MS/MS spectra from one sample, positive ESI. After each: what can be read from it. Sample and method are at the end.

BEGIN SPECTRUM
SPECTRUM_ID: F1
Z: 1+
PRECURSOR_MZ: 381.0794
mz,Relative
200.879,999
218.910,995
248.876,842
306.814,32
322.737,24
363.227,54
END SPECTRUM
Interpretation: Likely inorganic or metal-containing ion. RT 0.3 min.

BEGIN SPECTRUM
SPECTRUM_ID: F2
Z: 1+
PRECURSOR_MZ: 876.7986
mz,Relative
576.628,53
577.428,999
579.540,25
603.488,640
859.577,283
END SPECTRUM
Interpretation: The ion is C55H106NO6+. This scan alone may not settle the call. Some main peaks are unassigned, so the spectrum may be mixed. RT 0.7 min.

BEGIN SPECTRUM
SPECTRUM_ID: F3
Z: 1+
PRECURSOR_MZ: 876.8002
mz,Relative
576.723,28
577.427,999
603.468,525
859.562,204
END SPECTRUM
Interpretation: Tentative composition C55H106NO6+. Some main peaks are unassigned, so the spectrum may be mixed. RT 1.6 min.

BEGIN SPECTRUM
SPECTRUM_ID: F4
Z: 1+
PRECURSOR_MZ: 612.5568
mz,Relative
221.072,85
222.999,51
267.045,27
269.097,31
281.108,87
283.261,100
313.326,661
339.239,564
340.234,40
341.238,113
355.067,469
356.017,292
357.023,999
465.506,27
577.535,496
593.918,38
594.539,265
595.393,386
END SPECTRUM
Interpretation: Tentative composition C37H74NO5+. Some main peaks are unassigned, so the spectrum may be mixed. RT 1.9 min.

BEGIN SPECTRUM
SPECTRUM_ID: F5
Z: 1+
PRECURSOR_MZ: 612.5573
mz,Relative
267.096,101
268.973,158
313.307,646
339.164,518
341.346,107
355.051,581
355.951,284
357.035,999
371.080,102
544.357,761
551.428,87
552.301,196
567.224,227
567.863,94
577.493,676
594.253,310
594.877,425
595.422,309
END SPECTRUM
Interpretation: Tentative composition C37H74NO5+. This scan alone may not settle the call. Some main peaks are unassigned, so the spectrum may be mixed. RT 4.3 min.

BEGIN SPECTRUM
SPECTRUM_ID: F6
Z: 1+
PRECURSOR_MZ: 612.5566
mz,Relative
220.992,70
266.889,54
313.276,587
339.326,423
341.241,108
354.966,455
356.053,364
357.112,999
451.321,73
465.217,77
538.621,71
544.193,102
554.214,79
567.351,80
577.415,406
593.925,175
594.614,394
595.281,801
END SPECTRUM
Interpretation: Tentative composition C37H74NO5+. Some main peaks are unassigned, so the spectrum may be mixed. RT 5.4 min.

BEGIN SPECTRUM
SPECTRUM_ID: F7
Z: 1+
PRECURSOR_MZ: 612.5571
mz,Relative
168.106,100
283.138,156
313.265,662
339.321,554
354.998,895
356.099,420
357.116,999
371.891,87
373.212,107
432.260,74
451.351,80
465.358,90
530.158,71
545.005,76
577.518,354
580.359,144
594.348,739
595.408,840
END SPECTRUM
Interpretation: Tentative composition C37H74NO5+. Some main peaks are unassigned, so the spectrum may be mixed. RT 7.7 min.

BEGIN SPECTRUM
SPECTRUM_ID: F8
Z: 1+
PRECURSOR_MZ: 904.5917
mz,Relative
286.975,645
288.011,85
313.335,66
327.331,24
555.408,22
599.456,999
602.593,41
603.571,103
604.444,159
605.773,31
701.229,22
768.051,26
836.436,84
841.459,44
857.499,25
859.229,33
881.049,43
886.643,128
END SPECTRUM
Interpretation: Tentatively the lipid PI 38:4 (C47H83O13P, [M+NH4]+). RT 9.9 min.
Assigned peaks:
- 599.456 = C34H63O8+
- 603.571 = C40H75O3+

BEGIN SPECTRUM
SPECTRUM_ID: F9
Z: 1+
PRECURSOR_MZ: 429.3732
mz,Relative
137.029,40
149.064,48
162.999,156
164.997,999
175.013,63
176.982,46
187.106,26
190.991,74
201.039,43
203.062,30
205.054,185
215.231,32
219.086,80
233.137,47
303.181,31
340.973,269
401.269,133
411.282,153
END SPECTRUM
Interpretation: Tentative composition C29H49O2+. This scan alone may not settle the call. Some main peaks are unassigned, so the spectrum may be mixed. RT 10.0 min.

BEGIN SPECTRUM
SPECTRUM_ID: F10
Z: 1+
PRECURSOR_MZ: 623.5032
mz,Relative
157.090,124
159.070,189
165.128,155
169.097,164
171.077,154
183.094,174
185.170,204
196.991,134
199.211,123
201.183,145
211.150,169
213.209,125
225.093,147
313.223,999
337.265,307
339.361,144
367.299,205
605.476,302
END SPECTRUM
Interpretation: Tentative composition C41H67O4+. This scan alone may not settle the call. Some main peaks are unassigned, so the spectrum may be mixed. RT 10.1 min.

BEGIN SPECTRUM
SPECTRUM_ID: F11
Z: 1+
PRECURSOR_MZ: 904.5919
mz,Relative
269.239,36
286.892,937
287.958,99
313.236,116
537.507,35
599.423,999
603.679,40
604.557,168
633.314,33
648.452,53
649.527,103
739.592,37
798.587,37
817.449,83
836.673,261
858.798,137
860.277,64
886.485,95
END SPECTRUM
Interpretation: Tentative composition C47H87NO13P+. RT 11.0 min.

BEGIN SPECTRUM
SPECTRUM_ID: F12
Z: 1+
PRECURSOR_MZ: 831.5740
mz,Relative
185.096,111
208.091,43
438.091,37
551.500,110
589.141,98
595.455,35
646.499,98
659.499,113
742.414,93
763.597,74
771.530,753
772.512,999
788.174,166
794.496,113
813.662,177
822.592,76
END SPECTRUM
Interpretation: Tentative composition C48H81NO8P+. What was isolated is the M+1 isotope of that ion. RT 11.8 min.

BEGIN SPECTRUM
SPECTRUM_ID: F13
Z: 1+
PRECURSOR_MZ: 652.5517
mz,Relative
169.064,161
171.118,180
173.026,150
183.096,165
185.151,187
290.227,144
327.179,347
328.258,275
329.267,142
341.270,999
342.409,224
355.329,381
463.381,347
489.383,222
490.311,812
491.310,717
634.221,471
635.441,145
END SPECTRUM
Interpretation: Tentative composition C39H74NO6+. Some main peaks are unassigned, so the spectrum may be mixed. RT 14.1 min.

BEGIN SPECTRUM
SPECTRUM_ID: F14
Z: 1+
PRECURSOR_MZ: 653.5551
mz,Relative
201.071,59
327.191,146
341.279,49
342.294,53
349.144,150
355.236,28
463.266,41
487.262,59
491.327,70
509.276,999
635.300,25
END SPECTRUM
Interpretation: Tentative composition C39H74NO6+. What was isolated is the M+1 isotope of that ion. RT 14.2 min.

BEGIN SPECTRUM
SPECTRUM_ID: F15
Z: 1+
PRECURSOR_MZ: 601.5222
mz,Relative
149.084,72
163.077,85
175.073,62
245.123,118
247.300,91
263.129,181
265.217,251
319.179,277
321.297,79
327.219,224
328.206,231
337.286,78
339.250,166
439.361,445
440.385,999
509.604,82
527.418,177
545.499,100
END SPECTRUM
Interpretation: Tentative composition C39H69O4+. RT 14.7 min.
Assigned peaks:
- 263.129 = C15H19O4+
- 265.217 = C17H29O2+
- 339.250 = C20H35O4+

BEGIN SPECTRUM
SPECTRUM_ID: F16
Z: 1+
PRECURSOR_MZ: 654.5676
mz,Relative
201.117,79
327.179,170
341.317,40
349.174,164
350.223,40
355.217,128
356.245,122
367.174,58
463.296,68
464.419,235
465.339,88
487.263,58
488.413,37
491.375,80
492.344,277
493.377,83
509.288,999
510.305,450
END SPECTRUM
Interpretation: Tentative composition C39H76NO6+. Some main peaks are unassigned, so the spectrum may be mixed. RT 14.8 min.

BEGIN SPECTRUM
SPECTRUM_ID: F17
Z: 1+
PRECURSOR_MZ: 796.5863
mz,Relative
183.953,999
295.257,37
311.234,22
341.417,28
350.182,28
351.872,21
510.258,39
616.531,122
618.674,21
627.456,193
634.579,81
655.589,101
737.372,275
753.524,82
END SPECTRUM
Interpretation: Tentative composition C45H83NO8P+. Another ion of the same compound would help confirm this. Some main peaks are unassigned, so the spectrum may be mixed. RT 14.9 min.

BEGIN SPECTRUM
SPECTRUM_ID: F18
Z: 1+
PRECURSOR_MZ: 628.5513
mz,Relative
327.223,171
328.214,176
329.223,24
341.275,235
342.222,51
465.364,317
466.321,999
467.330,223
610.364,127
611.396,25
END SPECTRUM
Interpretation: Tentative composition C37H74NO6+. Some main peaks are unassigned, so the spectrum may be mixed. RT 15.4 min.

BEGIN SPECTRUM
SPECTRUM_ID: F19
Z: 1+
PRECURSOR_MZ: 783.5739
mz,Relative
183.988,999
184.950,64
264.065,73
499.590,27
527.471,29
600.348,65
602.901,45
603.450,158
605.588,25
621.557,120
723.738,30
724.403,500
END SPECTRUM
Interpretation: Tentative composition C44H81NO8P+. What was isolated is the M+1 isotope of that ion. RT 15.6 min.

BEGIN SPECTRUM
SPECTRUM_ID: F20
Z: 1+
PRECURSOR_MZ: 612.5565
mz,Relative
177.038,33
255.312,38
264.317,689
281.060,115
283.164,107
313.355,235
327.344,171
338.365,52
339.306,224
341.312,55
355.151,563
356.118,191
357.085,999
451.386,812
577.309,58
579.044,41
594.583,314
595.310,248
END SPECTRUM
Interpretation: Tentative composition C37H74NO5+. Some main peaks are unassigned, so the spectrum may be mixed. RT 15.9 min.

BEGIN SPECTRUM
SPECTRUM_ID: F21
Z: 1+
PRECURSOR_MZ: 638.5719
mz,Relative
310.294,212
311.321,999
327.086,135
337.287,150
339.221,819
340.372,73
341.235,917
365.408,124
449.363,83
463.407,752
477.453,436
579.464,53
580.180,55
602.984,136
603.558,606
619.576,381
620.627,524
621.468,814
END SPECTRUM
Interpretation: Tentative composition C39H76NO5+. This scan alone may not settle the call. RT 16.1 min.

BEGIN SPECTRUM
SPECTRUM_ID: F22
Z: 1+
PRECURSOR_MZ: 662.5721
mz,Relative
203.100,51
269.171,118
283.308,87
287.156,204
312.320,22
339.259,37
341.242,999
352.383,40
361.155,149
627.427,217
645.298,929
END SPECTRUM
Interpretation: Tentative composition C41H76NO5+. This scan alone may not settle the call. Some main peaks are unassigned, so the spectrum may be mixed. RT 16.2 min.

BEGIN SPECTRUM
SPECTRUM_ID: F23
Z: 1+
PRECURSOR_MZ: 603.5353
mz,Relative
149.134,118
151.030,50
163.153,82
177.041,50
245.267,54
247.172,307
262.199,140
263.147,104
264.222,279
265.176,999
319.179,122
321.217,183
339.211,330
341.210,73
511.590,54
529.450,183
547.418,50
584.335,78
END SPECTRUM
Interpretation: Tentative composition C39H71O4+. Some main peaks are unassigned, so the spectrum may be mixed. RT 16.3 min.

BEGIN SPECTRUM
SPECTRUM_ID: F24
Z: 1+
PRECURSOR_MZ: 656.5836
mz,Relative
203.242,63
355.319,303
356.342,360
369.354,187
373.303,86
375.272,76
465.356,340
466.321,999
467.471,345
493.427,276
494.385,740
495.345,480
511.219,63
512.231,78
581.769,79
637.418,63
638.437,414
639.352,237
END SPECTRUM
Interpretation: Tentative composition C39H78NO6+. Some main peaks are unassigned, so the spectrum may be mixed. RT 16.8 min.

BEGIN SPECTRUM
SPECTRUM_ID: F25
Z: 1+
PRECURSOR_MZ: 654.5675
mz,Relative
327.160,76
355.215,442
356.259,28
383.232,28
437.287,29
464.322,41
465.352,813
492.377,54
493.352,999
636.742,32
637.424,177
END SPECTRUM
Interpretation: Tentative composition C39H76NO6+. This scan alone may not settle the call. Some main peaks are unassigned, so the spectrum may be mixed. RT 16.9 min.

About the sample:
Source: Mus musculus
Acquired on: LTQ-FT Thermo Scientific
Run details: treatment: fed normal chow diet; genotype: wild type; material: hepatocyte lipid droplets; method: phospholipid positive mode LC-MS, FT-ICR
Dataset: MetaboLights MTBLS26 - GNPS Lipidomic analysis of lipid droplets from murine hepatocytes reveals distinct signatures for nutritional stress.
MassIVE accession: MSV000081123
